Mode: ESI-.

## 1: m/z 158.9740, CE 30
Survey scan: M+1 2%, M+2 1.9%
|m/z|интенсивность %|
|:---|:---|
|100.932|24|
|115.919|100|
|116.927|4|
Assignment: Likely inorganic or metal-containing ion. Observed at 7.9 min.

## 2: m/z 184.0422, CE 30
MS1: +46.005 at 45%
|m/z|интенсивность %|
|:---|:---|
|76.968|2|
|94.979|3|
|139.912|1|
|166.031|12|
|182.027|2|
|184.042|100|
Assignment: Mass differences fit H2O to 166.031. Ranked ion formulas (unconfirmed): C8H10NO2S-, score 0.20. Observed at 7.9 min.

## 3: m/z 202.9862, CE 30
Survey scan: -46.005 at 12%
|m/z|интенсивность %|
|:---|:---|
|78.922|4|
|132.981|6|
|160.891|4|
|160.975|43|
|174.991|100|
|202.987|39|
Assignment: Mass differences fit CO to 174.991, C2H2O to 160.975. Ranked ion formulas (unconfirmed): C3H9O6P2-, score 0.19. Observed at 7.9 min.

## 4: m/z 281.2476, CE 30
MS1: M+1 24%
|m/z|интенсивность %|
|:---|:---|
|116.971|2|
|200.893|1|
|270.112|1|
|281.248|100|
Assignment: Ion formula probably C18H33O2-. Observed at 7.9 min.

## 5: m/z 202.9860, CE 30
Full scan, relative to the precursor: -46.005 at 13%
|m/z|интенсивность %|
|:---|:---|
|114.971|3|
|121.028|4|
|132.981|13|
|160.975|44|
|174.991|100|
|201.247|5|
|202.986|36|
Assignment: Mass differences fit CO to 174.991, C2H2O to 160.975. Ranked ion formulas (unconfirmed): C6H4ClN2O4-, score 0.34. Observed at 7.9 min.

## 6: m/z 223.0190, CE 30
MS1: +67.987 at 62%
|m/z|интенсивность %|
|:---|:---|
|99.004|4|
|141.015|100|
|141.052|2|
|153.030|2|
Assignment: Ranked ion formulas (unconfirmed): C5H7N2O8-, score 0.11. Observed at 7.8 min.

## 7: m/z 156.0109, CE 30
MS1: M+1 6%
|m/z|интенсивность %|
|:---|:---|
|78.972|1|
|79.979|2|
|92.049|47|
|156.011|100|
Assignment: Ranked ion formulas (unconfirmed): C6H6NO2S-, score 0.66. If right, neutral C6H7NO2S, [M-H]-. Observed at 7.9 min.

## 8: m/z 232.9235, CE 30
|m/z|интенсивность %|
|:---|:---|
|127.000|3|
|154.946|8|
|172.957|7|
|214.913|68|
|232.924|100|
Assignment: Likely inorganic or metal-containing ion. Observed at 7.9 min.

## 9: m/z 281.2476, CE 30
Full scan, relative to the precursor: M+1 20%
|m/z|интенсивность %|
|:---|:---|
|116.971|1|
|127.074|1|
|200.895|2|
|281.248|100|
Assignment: Ion formula probably C18H33O2-. Observed at 8.0 min.

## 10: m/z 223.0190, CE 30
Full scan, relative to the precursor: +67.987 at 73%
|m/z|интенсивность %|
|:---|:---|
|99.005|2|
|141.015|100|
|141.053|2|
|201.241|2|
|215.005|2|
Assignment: Ranked ion formulas (unconfirmed): C5H7N2O8-, score 0.09. Observed at 7.9 min.

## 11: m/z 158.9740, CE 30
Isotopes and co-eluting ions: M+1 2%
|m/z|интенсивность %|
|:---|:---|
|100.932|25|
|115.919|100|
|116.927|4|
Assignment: Likely inorganic or metal-containing ion. Observed at 7.9 min.

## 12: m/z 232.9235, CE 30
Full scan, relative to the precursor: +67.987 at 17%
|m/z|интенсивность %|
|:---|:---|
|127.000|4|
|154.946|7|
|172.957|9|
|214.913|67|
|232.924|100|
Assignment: Likely inorganic or metal-containing ion. Observed at 7.9 min.

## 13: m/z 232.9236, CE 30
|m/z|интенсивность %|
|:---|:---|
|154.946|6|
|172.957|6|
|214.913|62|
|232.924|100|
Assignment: Likely inorganic or metal-containing ion. Observed at 7.9 min.

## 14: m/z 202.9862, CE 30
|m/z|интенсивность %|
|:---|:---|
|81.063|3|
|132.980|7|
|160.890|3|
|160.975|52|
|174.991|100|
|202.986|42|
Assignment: Mass differences fit CO to 174.991, C2H2O to 160.975. Ranked ion formulas (unconfirmed): C3H9O6P2-, score 0.19. Observed at 7.9 min.

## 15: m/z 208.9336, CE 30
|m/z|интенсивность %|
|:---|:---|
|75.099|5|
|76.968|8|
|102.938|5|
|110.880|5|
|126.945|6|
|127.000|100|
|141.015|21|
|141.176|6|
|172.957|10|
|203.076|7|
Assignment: Reads as magnesium adduct ion (MgC3H2O7Cl-). Observed at 7.9 min.

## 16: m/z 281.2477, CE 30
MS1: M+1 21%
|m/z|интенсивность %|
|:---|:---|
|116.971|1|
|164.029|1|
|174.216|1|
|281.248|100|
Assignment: Ion formula probably C18H33O2-. Observed at 7.8 min.

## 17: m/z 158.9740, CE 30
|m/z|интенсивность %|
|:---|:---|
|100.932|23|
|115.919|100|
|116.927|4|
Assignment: Likely inorganic or metal-containing ion. Observed at 7.9 min.

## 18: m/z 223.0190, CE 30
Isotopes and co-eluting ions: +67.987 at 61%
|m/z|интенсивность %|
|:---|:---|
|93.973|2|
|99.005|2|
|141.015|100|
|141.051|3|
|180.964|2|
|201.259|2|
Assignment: Ranked ion formulas (unconfirmed): C5H7N2O8-, score 0.19. Observed at 8.0 min.

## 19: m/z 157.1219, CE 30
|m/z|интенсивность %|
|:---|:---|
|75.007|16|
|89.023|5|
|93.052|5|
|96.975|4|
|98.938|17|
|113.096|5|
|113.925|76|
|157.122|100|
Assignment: No confident match or formula. Observed at 8.0 min.

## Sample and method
Species: Homo sapiens
Instrument: Thermo Q Exactive Plus Orbitrap
Preparation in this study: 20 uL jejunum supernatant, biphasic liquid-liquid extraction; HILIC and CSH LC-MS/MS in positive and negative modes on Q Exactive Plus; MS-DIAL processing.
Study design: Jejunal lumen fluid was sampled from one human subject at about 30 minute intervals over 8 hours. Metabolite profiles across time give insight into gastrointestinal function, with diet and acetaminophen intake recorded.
Method: CSH, negative mode
Time: time point 8
Material: jejunum lumen supernatant
This injection: factor: Time point 8
Data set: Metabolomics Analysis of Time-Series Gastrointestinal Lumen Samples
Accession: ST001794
